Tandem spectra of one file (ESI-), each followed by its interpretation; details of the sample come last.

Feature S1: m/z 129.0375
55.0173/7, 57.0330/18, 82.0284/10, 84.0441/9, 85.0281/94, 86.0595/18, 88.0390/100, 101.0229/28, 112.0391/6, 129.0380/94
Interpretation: Ion C5H6NO3-, likely [M-H]- of C5H7NO3; structure open. The selected precursor is its M+1 isotope peak. The spectrum may be mixed. Observed at 3.1 min. CE 30.

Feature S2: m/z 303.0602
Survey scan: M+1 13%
62.0334/3, 66.0001/3, 82.9525/4, 125.0348/24, 151.0251/100 C5H3N4O2-, 253.1122/5
Interpretation: The ion is C10H7N8O4-. This scan alone may not settle the call. Observed at 3.1 min. CE 30.

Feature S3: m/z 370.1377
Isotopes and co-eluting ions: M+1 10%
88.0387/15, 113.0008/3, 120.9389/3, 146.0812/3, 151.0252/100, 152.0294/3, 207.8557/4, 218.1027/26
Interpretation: Small ions: 88.0387 C3H6NO2-. Candidate ion formulas, none certain: C12H25N3O8P- (score 0.42, explains 87%). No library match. Observed at 3.1 min. CE 30.

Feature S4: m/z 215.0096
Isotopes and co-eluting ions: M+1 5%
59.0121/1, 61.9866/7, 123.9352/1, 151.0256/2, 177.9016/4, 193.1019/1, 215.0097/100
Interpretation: Reads as inorganic or metal-containing ion. Observed at 3.1 min. CE 30.

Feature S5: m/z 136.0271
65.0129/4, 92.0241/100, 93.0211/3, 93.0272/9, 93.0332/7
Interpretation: Ion C4H2N5O-, likely [M-H]- of C4H3N5O; structure open. The spectrum may be mixed. Observed at 3.1 min. CE 30.

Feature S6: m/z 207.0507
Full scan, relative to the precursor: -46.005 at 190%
59.7495/9, 65.2051/10, 65.7606/10, 72.3948/9, 73.0280/36 C3H5O2-, 83.7981/12, 161.0448/100 C6H9O5- (loss of CH2O2), 164.0710/19
Interpretation: The ion is C7H11O7-. Observed at 3.1 min. CE 30.

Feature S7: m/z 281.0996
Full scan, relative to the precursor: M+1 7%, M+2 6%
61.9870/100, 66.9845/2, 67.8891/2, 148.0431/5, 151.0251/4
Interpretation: Candidate ion formulas, none certain: C10H21N2O3S2- (score 0.33, explains 91%). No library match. Observed at 3.2 min. CE 30.

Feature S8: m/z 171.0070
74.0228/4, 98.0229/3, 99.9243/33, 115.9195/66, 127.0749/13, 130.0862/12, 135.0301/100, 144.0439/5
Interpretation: The ion is C5H4ClN4O-. Another ion of the same compound would help confirm this. Observed at 3.2 min. CE 30.

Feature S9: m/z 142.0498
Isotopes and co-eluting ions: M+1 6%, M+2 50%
58.0281/2 C2H4NO- (loss of C4H4O2), 71.0121/5 C3H3O2- (loss of C3H5NO), 85.0274/4 C4H5O2- (loss of C2H3NO), 97.9298/5, 98.0233/10 C4H4NO2- (loss of C2H4O), 98.0597/3 C5H8NO- (loss of CO2), 100.0388/14 C4H6NO2- (loss of C2H2O), 115.1098/2, 125.0233/3 C6H5O3- (loss of NH3), 142.0500/100 precursor
Interpretation: Ion C6H8NO3-, likely [M-H]- of C6H9NO3; structure open. Observed at 3.2 min. CE 30.

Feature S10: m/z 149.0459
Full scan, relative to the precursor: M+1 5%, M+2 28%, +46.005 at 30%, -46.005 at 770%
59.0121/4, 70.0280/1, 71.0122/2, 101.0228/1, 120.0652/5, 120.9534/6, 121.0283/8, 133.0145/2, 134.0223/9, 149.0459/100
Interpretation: Tentative composition C5H9O5-. Another ion of the same compound would help confirm this. Observed at 3.2 min. CE 30.

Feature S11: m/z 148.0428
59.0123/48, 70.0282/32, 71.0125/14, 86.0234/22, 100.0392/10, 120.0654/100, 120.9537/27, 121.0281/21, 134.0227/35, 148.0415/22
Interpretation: Small ions: 86.0234 C3H4NO2-, 71.0125 C3H3O2-, 70.0282 C3H4NO-, 59.0123 C2H3O2-. No confident formula. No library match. Observed at 3.2 min. CE 30.

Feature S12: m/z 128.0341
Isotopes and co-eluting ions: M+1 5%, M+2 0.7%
82.0285/2 C4H4NO- (loss of CH2O2), 83.0488/1, 84.0439/2 C4H6NO- (loss of CO2), 85.0280/3 C4H5O2- (loss of HNCO), 101.0229/1 C4H5O3- (loss of HCN), 128.0343/100 precursor
Interpretation: Tentative composition C5H6NO3-. This scan alone may not settle the call. Observed at 3.3 min. CE 30.

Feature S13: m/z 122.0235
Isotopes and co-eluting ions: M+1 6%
66.0333/4 C4H4N- (loss of C2O2), 94.0284/42 C5H4NO- (loss of CO), 94.9791/2, 95.0126/6 C5H3O2- (loss of HCN), 95.0321/1, 108.0923/1, 122.0236/100 precursor
Interpretation: Ion C6H4NO2-, likely [M-H]- of C6H5NO2; structure open. Observed at 3.3 min. CE 30.

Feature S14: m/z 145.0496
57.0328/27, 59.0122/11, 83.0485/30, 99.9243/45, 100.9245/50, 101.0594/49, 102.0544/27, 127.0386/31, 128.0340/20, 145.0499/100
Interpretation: Tentative composition C6H9O4-. This scan alone may not settle the call. The spectrum may be mixed. Observed at 3.3 min. CE 30.

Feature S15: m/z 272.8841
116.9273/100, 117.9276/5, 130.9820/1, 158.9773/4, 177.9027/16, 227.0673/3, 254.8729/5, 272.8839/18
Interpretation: Reads as inorganic or metal-containing ion. Observed at 3.3 min. CE 30.

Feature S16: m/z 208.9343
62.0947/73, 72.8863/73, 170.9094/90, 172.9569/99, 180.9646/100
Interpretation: Reads as inorganic or metal-containing ion. Observed at 3.3 min. CE 30.

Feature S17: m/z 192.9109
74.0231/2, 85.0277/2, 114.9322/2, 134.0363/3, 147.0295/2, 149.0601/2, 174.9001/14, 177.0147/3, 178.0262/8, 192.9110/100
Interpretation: Neutral losses: H2O to 174.9001. No confident formula. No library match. Observed at 3.3 min. CE 30.

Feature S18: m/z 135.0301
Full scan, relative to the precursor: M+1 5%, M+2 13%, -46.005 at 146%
65.0129/1, 92.0241/39 C4H2N3- (loss of HNCO), 107.0349/1, 108.0442/1, 135.0302/100 precursor
Interpretation: The ion is C5H3N4O-. Likely class: Imidazopyrimidines. This scan alone may not settle the call. Observed at 3.3 min. CE 30.

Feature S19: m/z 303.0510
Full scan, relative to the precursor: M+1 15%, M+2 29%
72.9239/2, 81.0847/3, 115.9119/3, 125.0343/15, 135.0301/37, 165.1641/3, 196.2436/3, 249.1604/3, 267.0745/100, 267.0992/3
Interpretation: The ion is C10H12ClN4O5-. This scan alone may not settle the call. Observed at 3.3 min. CE 30.

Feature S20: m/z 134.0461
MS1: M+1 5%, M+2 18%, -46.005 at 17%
65.0128/3, 71.0121/1, 92.0240/100 C4H2N3- (loss of CH2N2), 99.9242/3, 107.0352/7 C4H3N4- (loss of HCN), 115.0022/6, 134.0461/89 precursor
Interpretation: The ion is C5H4N5-. This scan alone may not settle the call. Observed at 3.4 min. CE 30.

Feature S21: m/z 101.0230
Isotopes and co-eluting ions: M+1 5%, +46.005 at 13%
55.0175/3, 57.0331/100 C3H5O- (loss of CO2), 59.0124/30 C2H3O2- (loss of C2H2O), 71.0125/21 C3H3O2- (loss of CH2O), 72.9915/6 C2HO3- (loss of C2H4), 73.0280/39 C3H5O2- (loss of CO), 75.9155/1, 83.0124/3, 101.0232/71 precursor
Interpretation: The ion is C4H5O3-. This scan alone may not settle the call. Observed at 3.4 min. CE 30.

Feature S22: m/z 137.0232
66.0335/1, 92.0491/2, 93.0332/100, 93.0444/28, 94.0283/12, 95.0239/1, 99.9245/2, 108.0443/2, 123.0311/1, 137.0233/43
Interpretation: Neutral losses: CO2 to 93.0332. Candidate ion formulas, none certain: C7H5O3- (score 0.84, explains 36%). Top candidate: [M-H]- of C7H6O3. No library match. The spectrum may be mixed. Observed at 3.4 min. CE 30.

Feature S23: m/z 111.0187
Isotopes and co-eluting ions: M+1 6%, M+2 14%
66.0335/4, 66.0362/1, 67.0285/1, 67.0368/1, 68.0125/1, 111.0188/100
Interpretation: Ion C4H3N2O2-, likely [M-H]- of C4H4N2O2; structure open. Observed at 3.4 min. CE 30.

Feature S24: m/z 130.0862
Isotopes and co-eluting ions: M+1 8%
73.0281/3 C3H5O2- (loss of C3H7N), 74.9925/2, 85.0282/3 C4H5O2- (loss of C2H7N), 86.0597/3 C4H8NO- (loss of C2H4O), 87.0438/4 C4H7O2- (loss of C2H5N), 88.0392/8 C3H6NO2- (loss of C3H6), 101.0231/2, 102.9875/12, 113.0232/2, 130.0863/100 precursor
Interpretation: Ion C6H12NO2-, likely [M-H]- of C6H13NO2; structure open. Observed at 3.4 min. CE 30.

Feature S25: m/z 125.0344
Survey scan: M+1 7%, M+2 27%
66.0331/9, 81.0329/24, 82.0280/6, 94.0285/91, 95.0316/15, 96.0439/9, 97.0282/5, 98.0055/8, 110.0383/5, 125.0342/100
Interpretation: Ion C5H5N2O2-, likely [M-H]- of C5H6N2O2; structure open. Observed at 3.4 min. CE 30.

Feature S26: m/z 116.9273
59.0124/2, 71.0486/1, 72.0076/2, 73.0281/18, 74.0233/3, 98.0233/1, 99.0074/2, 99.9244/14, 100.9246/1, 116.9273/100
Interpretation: No confident formula. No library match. Observed at 3.4 min. CE 30.

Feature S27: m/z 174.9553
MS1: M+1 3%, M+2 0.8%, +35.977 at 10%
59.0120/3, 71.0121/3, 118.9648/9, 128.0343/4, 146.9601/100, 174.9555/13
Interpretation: Reads as inorganic or metal-containing ion. Observed at 3.4 min. CE 30.

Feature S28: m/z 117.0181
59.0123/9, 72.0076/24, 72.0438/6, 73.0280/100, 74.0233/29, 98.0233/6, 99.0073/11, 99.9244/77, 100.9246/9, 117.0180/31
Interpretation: Neutral losses: CO2 to 73.0280. Small ions: 73.0280 C3H5O2-, 72.0076 C2H2NO2-, 59.0123 C2H3O2-. No confident formula. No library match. The spectrum may be mixed. Observed at 3.4 min. CE 30.

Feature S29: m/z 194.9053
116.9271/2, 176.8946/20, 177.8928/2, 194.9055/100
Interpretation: Reads as inorganic or metal-containing ion. Observed at 3.4 min. CE 30.

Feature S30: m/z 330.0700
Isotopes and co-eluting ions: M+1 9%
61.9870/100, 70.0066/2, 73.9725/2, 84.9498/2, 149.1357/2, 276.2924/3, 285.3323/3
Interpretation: Reads as inorganic or metal-containing ion. Observed at 3.4 min. CE 30.

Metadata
Organism: Mus musculus
MS platform: Thermo Q Exactive Orbitrap
This injection: material: kidney; strain: C57BL/6; time: day 21 after surgery; treatment: sham surgery; method: negative mode
Title: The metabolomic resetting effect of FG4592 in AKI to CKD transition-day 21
